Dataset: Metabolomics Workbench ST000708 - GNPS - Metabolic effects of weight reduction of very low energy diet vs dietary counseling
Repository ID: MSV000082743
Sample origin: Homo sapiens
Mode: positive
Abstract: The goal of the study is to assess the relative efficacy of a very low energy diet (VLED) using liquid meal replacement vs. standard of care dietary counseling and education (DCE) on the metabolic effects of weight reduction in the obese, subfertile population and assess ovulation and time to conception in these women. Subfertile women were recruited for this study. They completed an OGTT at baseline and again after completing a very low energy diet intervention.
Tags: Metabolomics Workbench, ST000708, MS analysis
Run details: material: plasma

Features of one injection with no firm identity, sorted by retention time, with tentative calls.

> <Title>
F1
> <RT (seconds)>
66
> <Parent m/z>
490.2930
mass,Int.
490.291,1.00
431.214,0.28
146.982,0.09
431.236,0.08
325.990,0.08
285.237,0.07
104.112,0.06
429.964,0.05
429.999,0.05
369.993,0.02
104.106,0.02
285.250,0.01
Tentative composition C22H46NNaO7P+. Another ion of the same compound would help confirm this.

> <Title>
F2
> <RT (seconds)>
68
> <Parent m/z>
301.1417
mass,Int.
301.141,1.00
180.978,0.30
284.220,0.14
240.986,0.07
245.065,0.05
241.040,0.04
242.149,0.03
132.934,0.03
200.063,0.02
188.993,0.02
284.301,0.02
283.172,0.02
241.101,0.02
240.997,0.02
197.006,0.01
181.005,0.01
Composition C16H22NaO4+; not identified further. Another ion of the same compound would help confirm this.

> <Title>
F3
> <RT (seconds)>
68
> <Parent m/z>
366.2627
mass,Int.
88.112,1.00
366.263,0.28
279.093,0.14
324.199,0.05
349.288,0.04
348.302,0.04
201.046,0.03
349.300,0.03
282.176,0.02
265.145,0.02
Candidate ion formulas, none certain: C21H36NO4+ (36% of fragment height). Small ions: 88.112 C5H14N+.

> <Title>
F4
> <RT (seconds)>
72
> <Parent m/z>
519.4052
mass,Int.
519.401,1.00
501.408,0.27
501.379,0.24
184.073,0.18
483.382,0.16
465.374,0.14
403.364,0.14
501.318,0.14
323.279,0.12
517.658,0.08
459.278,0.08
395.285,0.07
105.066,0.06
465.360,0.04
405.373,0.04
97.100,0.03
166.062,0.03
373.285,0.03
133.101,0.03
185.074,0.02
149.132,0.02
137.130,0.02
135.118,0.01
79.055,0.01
Mass differences fit 2 H2O to 483.382, 3 H2O to 465.374. Small ions: 133.101 C10H13+.

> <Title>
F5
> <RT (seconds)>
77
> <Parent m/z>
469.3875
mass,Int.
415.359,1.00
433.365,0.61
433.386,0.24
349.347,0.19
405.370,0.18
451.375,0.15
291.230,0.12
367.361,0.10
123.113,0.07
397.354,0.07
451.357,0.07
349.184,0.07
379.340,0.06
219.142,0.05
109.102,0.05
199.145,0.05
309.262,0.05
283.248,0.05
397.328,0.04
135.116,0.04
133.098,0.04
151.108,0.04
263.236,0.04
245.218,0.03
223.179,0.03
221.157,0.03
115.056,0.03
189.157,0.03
Mass differences fit 2 H2O to 433.365. Small ions: 109.102 C8H13+.

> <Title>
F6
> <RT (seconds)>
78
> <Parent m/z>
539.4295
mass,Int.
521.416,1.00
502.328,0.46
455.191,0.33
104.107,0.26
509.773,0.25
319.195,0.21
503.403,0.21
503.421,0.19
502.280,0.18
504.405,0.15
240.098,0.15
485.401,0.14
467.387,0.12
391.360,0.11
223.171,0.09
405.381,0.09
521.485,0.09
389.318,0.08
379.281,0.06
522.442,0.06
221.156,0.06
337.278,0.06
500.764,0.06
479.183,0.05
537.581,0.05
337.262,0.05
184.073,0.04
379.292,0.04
Tentative composition C32H59O6+. A better scan would help confirm this.

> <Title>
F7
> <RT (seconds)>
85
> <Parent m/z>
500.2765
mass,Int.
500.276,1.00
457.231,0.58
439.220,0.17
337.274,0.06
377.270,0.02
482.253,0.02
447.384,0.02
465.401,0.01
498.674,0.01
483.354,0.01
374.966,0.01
Likely the lipid LPE 18:2 (C23H44NO7P, [M+Na]+). A better scan would help confirm this.

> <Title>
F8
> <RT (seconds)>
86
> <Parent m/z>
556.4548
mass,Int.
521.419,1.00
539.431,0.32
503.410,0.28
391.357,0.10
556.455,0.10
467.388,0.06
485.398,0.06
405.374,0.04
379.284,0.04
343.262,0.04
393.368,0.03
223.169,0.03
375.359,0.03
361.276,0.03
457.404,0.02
Fragments: 539.431 C32H59O6+, 521.419 C32H57O5+. Tentative composition C32H62NO6+.
Structure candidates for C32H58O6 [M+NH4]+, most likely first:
  0.34 13,20-dioxodotriacontanedioic acid, O=C(O)CCCCCCCCCCCC(=O)CCCCCCC(=O)CCCCCCCCCCCC(=O)O
  0.66 other
